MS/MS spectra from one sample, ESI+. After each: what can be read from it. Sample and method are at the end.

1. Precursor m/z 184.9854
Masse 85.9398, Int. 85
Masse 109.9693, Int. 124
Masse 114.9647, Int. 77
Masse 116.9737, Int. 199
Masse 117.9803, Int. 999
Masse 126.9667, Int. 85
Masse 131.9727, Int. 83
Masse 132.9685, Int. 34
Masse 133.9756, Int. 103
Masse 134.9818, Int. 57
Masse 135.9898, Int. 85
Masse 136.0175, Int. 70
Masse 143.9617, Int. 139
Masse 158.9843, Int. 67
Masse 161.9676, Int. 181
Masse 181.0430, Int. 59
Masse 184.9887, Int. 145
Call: Likely inorganic or metal-containing ion. Retention time: 12.7 min.

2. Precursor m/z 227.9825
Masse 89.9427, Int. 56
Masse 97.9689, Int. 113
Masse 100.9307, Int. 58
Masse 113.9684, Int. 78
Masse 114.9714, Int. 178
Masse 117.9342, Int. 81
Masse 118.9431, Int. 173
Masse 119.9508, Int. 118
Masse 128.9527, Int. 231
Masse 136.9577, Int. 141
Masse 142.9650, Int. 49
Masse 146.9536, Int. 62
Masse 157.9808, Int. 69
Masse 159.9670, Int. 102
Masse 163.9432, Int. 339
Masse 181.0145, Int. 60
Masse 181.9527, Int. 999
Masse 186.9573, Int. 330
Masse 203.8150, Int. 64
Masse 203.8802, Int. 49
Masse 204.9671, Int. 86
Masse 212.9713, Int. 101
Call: Likely inorganic or metal-containing ion. Retention time: 13.0 min.

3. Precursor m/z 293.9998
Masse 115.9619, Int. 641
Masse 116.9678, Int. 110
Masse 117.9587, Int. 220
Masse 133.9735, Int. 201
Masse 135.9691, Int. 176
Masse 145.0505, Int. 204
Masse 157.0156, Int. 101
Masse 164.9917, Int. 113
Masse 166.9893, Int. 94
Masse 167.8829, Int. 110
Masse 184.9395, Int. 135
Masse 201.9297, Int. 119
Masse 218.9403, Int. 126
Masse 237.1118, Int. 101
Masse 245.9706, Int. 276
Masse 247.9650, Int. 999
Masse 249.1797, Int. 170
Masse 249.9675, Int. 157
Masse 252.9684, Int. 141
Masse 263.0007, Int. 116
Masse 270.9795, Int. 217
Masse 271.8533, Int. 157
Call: Likely inorganic or metal-containing ion. Retention time: 12.8 min.

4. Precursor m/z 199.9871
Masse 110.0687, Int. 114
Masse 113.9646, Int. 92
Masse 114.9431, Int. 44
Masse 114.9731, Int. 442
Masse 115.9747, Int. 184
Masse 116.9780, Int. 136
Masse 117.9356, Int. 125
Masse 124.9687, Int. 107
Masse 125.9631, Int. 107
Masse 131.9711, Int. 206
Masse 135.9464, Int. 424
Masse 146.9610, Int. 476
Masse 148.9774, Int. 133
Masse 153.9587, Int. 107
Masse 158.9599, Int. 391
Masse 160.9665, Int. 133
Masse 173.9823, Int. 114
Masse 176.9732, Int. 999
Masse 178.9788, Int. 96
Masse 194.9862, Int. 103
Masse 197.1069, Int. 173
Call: Likely inorganic or metal-containing ion. Retention time: 13.0 min.

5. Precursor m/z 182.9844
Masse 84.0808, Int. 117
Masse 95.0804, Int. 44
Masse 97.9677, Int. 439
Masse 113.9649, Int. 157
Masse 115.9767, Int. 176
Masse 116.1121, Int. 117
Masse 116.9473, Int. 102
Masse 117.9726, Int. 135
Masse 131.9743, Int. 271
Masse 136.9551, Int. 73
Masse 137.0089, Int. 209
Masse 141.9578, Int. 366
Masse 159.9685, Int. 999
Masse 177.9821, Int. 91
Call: Likely inorganic or metal-containing ion. Retention time: 12.9 min.

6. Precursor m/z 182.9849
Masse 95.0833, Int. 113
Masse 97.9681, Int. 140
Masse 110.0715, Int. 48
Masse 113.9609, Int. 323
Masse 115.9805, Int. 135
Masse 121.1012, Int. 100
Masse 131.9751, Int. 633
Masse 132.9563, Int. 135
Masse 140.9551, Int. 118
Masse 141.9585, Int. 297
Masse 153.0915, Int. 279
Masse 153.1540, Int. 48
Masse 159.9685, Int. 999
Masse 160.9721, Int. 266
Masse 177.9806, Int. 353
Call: Likely inorganic or metal-containing ion. Retention time: 12.9 min.

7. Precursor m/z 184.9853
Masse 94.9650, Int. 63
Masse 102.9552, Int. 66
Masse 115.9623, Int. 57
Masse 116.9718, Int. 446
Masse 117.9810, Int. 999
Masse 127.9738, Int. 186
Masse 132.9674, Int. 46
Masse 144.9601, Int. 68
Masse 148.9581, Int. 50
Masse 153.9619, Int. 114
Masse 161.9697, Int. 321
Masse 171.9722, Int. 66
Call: Likely inorganic or metal-containing ion. Retention time: 12.7 min.

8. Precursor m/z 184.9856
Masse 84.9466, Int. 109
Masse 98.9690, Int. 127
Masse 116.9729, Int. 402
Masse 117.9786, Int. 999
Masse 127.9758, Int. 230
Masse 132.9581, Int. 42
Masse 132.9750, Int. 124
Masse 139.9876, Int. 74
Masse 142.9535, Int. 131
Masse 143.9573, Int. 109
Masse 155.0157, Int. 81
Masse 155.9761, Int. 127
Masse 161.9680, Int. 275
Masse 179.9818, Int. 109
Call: Likely inorganic or metal-containing ion. Retention time: 12.8 min.

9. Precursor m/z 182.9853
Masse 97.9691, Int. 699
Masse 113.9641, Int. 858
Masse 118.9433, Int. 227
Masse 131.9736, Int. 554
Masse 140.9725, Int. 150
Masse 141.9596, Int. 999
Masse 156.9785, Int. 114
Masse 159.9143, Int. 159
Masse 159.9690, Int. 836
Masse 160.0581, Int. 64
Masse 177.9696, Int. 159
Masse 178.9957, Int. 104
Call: Likely inorganic or metal-containing ion. Retention time: 12.9 min.

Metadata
Sample origin: Homo sapiens
Mass spectrometer: maXis
Material: feces (swab extract)
Extract: 90% ethanol-water
Data set: AMG Veg 500 09222016
Repository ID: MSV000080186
